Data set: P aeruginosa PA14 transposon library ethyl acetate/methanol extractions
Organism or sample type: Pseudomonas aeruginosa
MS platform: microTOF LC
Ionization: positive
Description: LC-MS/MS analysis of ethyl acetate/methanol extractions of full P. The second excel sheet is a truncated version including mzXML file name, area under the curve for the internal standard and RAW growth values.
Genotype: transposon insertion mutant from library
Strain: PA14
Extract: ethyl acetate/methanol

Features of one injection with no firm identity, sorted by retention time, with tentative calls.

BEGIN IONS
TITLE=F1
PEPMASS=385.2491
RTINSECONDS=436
71.0798 51
102.0121 184
118.9765 83
160.9967 980
161.9888 99
162.9900 88
273.1206 999 C11H21N4S2+ loss of C8H16
274.1233 210
275.1219 77
385.2435 312 C19H37N4S2+ (precursor)
END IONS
Likely formula C19H36N4S2 ([M+H]+, ion C19H37N4S2+).
Candidates for C19H36N4S2 [M+H]+, with the chance of each: 0.10 6-(dioctylamino)-1H-1,3,5-triazine-2,4-dithione, CCCCCCCCN(CCCCCCCC)c1nc(=S)[nH]c(=S)[nH]1; 0.06 6-[bis(2-ethylhexyl)amino]-1H-1,3,5-triazine-2,4-dithione, CCCCC(CC)CN(CC(CC)CCCC)c1nc(=S)[nH]c(=S)[nH]1; 0.84 something else

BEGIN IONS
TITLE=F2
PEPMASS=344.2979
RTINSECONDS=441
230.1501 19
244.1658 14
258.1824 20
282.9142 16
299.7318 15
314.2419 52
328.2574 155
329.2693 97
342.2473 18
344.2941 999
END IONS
Ion formula probably C23H38NO+. A better scan would help confirm this.

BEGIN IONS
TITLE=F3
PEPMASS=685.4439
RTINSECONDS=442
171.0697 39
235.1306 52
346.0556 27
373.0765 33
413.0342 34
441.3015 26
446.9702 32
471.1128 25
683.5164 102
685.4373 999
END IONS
Ion formula probably C42H63NaO4P+. This ion alone may not settle the call.

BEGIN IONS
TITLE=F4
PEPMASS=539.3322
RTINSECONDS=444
154.9721 65
158.9568 68
253.0314 54
269.0224 59
385.1378 55
441.2102 179
497.2780 999 C28H43NaO4P+ loss of C3H6
498.2766 252
537.4058 86
539.3301 88 C31H49NaO4P+ (precursor)
END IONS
Ion formula probably C31H49NaO4P+. This ion alone may not settle the call.

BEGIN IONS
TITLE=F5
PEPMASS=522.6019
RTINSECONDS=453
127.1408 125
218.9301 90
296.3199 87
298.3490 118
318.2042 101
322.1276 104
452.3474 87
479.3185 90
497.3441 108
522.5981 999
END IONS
Ion formula probably C36H76N+. A better scan would help confirm this.

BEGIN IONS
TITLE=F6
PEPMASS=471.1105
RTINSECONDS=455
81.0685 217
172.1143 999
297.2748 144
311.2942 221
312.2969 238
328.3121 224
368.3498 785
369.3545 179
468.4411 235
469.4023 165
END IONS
Ion formula probably C26H16N4NaO4+. This ion alone may not settle the call. Much of the strong signal is not assigned to this ion.

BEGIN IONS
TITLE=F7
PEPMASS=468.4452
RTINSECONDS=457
95.0341 119
102.1011 133
116.0597 137
172.1148 343
311.2936 415 C20H39O2+ loss of C9H19NO
328.3216 368 C20H42NO2+ loss of C9H16O
368.3491 999 C23H46NO2+ loss of C6H12O
369.3507 364
448.3835 105
466.5373 144
END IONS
Tentatively CCCCCCCCCCCCCCCCCC(=O)OCCN1C(C)(C)CC(O)CC1(C)C or a related isomer (C29H57NO3, [M+H]+).
Candidates for C29H57NO3 [M+H]+, with the chance of each: 0.59 CCCCCCCCCCCCCCCCCC(=O)OCCN1C(C)(C)CC(O)CC1(C)C; 0.41 something else

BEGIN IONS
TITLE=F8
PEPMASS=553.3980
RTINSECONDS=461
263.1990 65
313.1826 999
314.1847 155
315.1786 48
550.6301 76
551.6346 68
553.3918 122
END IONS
Likely formula C30H58O5S ([M+Na]+, ion C30H58NaO5S+).
Candidates for C30H58O5S [M+Na]+, with the chance of each: 0.37 Didodecyl 3,3'-sulphinylbispropionate, CCCCCCCCCCCCOC(=O)CC[S+]([O-])CCC(=O)OCCCCCCCCCCCC; 0.63 something else

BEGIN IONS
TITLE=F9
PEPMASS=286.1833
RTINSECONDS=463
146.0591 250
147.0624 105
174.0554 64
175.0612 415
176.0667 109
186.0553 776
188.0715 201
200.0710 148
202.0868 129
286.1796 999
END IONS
Likely calcium adduct ion: CaC15H29NNa+.

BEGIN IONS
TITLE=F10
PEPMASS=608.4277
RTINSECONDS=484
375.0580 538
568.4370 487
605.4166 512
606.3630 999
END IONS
Ion formula probably C36H60NNaO3P+. This ion alone may not settle the call.

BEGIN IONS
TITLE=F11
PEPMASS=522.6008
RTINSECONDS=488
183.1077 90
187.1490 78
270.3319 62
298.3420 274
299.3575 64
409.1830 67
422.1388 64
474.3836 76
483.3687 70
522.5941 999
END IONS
Ion formula probably C36H76N+. A better scan would help confirm this.

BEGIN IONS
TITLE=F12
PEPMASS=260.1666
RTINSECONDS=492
146.0511 206
147.0706 173
173.0796 124
175.0624 999
176.0657 318
187.0473 165
188.0724 240 C11H10NO2+ loss of C5H12
190.0987 145
202.0844 173 C12H12NO2+ loss of C4H10
258.1443 173
END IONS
Tentatively 2-heptyl-3-hydroxy-4(1H)-Quinolone, CCCCCCCc1nc2ccccc2c(O)c1O or a related isomer (C16H21NO2, [M+H]+). A better scan would help confirm this.
Candidates for C16H21NO2 [M+H]+, with the chance of each: 0.38 2-heptyl-3-hydroxy-4(1H)-Quinolone, CCCCCCCc1nc2ccccc2c(O)c1O; 0.62 something else

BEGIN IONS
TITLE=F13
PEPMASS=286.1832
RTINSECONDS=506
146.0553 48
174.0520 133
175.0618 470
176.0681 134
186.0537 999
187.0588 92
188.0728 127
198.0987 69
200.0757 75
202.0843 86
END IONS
Likely calcium adduct ion: CaC15H29NNa+.
